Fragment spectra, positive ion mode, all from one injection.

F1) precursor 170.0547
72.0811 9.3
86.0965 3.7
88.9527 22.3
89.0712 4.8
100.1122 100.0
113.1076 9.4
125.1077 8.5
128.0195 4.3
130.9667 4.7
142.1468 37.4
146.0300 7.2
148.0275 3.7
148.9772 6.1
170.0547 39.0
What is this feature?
Not annotated. Observed at 183 s.

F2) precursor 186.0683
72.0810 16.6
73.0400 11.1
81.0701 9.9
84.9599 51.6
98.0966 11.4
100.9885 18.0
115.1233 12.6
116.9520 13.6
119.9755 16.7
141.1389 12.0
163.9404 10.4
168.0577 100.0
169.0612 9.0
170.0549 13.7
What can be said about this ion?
Ion formula C9H13ClNO+; adduct and structure open. Possibly formed in the source. Much of the strong signal is not assigned to this ion. Observed at 183 s.

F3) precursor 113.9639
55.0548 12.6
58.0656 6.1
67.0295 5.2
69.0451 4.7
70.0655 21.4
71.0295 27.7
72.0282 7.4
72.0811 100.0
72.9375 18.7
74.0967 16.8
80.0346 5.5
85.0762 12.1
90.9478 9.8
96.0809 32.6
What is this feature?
No annotation. Observed at 182 s.

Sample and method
Organism or sample type: Homo sapiens
Mass spectrometer: Q Exactive
Material: serum
Study: U19 T1000 Serum Untargeted Metabolomics
Keywords: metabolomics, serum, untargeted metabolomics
